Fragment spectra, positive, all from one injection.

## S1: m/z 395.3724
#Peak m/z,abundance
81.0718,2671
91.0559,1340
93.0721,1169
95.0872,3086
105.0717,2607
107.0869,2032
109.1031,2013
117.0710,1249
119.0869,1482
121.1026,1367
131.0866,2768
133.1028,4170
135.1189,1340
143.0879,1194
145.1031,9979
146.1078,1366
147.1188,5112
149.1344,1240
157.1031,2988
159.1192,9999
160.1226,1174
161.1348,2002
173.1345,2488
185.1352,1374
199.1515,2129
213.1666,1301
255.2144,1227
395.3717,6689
Tentative composition C29H47+. This scan alone may not settle the call. Retention 468 s.
Peak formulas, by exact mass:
395.3717 C29H47+ precursor
213.1666 C16H21+
173.1345 C13H17+
161.1348 C12H17+
157.1031 C12H13+
149.1344 C11H17+
147.1188 C11H15+
145.1031 C11H13+
135.1189 C10H15+
133.1028 C10H13+
131.0866 C10H11+
121.1026 C9H13+
119.0869 C9H11+
117.0710 C9H9+
109.1031 C8H13+
107.0869 C8H11+
105.0717 C8H9+
95.0872 C7H11+
91.0559 C7H7+
81.0718 C6H9+

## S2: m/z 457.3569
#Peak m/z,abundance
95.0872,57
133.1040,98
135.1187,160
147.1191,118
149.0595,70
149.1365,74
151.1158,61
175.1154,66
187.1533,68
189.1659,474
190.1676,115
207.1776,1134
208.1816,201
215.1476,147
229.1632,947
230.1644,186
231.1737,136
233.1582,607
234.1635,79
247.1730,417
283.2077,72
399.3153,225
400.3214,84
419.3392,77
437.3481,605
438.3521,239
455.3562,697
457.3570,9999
Precursor loses HF to 437.3481. By mass alone: 135.1187 C10H15+, 95.0872 C7H11+. Formula: undetermined. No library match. Retention 456 s.

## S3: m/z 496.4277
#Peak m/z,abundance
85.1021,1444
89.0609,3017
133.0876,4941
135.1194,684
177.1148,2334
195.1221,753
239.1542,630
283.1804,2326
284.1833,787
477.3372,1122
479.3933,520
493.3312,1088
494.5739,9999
Tentative composition C26H58NO7+. This scan alone may not settle the call. Retention 475 s.

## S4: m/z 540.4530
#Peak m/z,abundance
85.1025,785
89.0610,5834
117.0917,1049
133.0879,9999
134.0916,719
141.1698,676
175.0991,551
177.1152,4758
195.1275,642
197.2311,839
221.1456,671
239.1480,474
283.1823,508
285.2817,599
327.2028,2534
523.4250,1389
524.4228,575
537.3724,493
Tentative composition C28H62NO8+. This scan alone may not settle the call. Retention 474 s.
Peak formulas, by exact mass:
524.4228 C27H58NO8+ loss of CH4
523.4250 C28H59O8+ loss of NH3
327.2028 C14H31O8+
285.2817 C18H37O2+
239.1480 C10H23O6+
117.0917 C6H13O2+
85.1025 C6H13+

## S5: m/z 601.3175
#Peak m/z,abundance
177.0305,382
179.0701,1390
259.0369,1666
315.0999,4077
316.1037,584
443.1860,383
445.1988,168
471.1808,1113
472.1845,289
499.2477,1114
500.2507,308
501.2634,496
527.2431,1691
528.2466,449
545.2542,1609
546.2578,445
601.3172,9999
Ion C28H51NaO10P+, likely [M+Na]+ of C28H51O10P; structure open. This scan alone may not settle the call. Retention 494 s.
Peak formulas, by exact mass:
601.3172 C28H51NaO10P+ precursor
545.2542 C24H43NaO10P+ loss of C4H8
527.2431 C24H41NaO9P+ loss of C4H10O
471.1808 C20H33NaO9P+

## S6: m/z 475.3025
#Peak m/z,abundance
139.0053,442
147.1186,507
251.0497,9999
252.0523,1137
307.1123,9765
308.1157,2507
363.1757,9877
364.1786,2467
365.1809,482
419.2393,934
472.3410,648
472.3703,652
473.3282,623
Ion C28H44O4P+, likely [M+H]+ of C28H43O4P; structure open. Likely class: Organic phosphoric acids and derivatives. Retention 488 s.
Peak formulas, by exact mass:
419.2393 C24H36O4P+ loss of C4H8
363.1757 C20H28O4P+
307.1123 C16H20O4P+
147.1186 C11H15+
Ranked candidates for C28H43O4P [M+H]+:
bis(2,4-ditert-butylphenyl) hydrogen phosphate, CC(C)(C)c1ccc(OP(=O)(O)Oc2ccc(C(C)(C)C)cc2C(C)(C)C)c(C(C)(C)C)c1, p=0.30
bis(2,6-ditert-butylphenyl) hydrogen phosphate, CC(C)(C)c1cccc(C(C)(C)C)c1OP(=O)(O)Oc1c(C(C)(C)C)cccc1C(C)(C)C, p=0.07
CC(C)(C)CC(C)(C)c1ccc(OP(=O)(O)Oc2ccc(C(C)(C)CC(C)(C)C)cc2)cc1, p=0.04
bis(3,5-ditert-butylphenyl) hydrogen phosphate, CC(C)(C)c1cc(OP(=O)(O)Oc2cc(C(C)(C)C)cc(C(C)(C)C)c2)cc(C(C)(C)C)c1, p=0.03
not listed, p=0.56

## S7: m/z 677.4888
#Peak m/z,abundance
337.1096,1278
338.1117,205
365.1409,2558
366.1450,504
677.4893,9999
Tentative composition C34H70NaO11+. This ion alone may not settle the call. Retention 469 s.

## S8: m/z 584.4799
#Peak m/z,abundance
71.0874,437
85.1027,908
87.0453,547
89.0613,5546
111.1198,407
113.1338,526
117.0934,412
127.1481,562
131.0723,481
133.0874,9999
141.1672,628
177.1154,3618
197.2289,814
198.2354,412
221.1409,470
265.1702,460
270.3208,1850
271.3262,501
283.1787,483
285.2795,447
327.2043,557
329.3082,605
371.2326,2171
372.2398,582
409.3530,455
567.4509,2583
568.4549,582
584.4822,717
Tentative composition C30H66NO9+. This scan alone may not settle the call. Retention 470 s.
Peak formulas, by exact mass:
567.4509 C30H63O9+ loss of NH3
371.2326 C16H35O9+
327.2043 C14H31O8+
285.2795 C18H37O2+
221.1409 C10H21O5+
197.2289 C14H29+
133.0874 C6H13O3+
131.0723 C6H11O3+
127.1481 C9H19+
113.1338 C8H17+
89.0613 C4H9O2+
87.0453 C4H7O2+
85.1027 C6H13+
71.0874 C5H11+

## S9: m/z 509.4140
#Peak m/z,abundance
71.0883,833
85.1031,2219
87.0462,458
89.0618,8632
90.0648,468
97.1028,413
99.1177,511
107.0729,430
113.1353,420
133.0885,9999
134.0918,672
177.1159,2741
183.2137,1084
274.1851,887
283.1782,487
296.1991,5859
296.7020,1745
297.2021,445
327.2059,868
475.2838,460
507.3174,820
By mass alone: 99.1177 C7H15+, 89.0618 C4H9O2+, 85.1031 C6H13+. Commonly read as 89.0618 (polyethylene glycol unit), though other structures fit. Formula: undetermined. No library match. Retention 450 s.

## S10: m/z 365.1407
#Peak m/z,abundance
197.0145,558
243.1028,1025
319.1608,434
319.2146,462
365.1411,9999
Tentative composition C20H22NaO5+. This scan alone may not settle the call. Retention 462 s.

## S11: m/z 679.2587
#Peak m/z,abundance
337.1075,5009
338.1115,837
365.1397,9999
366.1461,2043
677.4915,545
Candidate ion formulas, none certain: C33H43O15+, score 0.45. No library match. Retention 485 s.

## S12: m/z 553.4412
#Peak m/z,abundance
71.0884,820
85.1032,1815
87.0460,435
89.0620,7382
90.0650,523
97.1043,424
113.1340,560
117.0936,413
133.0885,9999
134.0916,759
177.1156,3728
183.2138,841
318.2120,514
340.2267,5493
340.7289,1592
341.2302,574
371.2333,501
Tentative composition C28H61N2O8+. This ion alone may not settle the call. Retention 449 s.
Peak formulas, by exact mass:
113.1340 C8H17+
87.0460 C4H7O2+
85.1032 C6H13+

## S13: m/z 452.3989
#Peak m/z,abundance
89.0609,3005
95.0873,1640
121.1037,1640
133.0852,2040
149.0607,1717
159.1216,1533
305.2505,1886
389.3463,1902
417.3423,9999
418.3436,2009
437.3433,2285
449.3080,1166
Tentative composition C24H54NO6+. This scan alone may not settle the call. Retention 490 s.

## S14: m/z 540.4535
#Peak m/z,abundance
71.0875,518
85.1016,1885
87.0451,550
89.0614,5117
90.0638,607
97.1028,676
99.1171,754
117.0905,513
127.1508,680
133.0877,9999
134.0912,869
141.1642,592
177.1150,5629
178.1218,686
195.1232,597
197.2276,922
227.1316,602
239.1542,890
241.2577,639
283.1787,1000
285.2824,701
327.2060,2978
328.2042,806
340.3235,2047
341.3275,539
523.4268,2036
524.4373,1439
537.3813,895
Tentative composition C28H62NO8+. This scan alone may not settle the call. Retention 465 s.
Peak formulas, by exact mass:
523.4268 C28H59O8+ loss of NH3
327.2060 C14H31O8+
285.2824 C18H37O2+
197.2276 C14H29+
195.1232 C8H19O5+
178.1218 C11H16NO+
141.1642 C10H21+
117.0905 C6H13O2+
99.1171 C7H15+
97.1028 C7H13+
87.0451 C4H7O2+
85.1016 C6H13+
71.0875 C5H11+

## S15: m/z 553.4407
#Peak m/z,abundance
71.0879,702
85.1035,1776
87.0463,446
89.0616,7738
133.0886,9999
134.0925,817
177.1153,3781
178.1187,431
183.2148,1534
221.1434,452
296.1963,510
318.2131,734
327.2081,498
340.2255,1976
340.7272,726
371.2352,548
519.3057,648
Tentative composition C28H61N2O8+. This ion alone may not settle the call. Retention 451 s.

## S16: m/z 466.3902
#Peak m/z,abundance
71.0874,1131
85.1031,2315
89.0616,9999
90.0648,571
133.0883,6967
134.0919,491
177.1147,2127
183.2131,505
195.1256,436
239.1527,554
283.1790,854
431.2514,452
By mass alone: 89.0616 C4H9O2+, 85.1031 C6H13+, 71.0874 C5H11+. Commonly read as 89.0616 (polyethylene glycol unit), though other structures fit. Formula: undetermined. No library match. Retention 458 s.

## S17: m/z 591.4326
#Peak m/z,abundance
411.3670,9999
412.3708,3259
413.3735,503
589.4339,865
Ion C35H59O7+, likely [M+H]+ of C35H58O7; structure open. This scan alone may not settle the call. Retention 481 s.
Peak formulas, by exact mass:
411.3670 C29H47O+
Ranked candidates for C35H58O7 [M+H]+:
CCC(CCC(C)C1CCC2C3C(=O)C=C4CC(OC5OC(CO)C(O)C(O)C5O)CCC4(C)C3CCC12C)C(C)C, p=0.34
not listed, p=0.66

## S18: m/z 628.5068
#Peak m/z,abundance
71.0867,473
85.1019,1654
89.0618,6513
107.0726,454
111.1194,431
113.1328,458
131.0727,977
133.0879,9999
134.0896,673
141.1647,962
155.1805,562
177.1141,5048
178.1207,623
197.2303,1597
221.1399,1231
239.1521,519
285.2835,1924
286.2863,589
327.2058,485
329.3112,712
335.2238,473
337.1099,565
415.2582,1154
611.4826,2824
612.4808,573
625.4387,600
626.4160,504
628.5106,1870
Tentative composition C32H70NO10+. This scan alone may not settle the call. Retention 483 s.
Peak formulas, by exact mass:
415.2582 C18H39O10+
335.2238 C20H31O4+
221.1399 C10H21O5+
177.1141 C8H17O4+
155.1805 C11H23+
141.1647 C10H21+
133.0879 C6H13O3+
113.1328 C8H17+
89.0618 C4H9O2+
85.1019 C6H13+
71.0867 C5H11+
Ranked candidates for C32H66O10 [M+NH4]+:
CCCCCCCCCCCCCCOCCOCCOCCOCCOCCOCCOCCOCCOCCO, p=0.30
CCCCCCCCOCCOCCOCCOCCOCCOCCOCCOCCOCCOCCCCCC, p=0.04
CCCCCCCOCCOCCOCCOCCOCCOCCOCCOCCOCCOCCCCCCC, p=0.03
not listed, p=0.63

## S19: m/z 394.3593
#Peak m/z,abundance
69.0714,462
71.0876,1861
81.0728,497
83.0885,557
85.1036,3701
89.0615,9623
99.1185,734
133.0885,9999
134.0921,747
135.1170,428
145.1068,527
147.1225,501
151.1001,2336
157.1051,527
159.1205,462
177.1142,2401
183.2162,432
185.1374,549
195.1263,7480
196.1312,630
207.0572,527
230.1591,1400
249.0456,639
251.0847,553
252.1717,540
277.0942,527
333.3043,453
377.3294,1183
By mass alone: 99.1185 C7H15+, 89.0615 C4H9O2+. Commonly read as 89.0615 (polyethylene glycol unit), though other structures fit. Formula: undetermined. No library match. Retention 453 s.

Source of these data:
Organism or sample type: Homo sapiens
Acquired on: maXis
Preparation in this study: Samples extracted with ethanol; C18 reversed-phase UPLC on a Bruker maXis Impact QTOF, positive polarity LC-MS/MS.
Method: C18 RP-UPLC maXis Impact positive mode
Clinical group: healthy late preterm infant
Material: oral cavity swab
Repository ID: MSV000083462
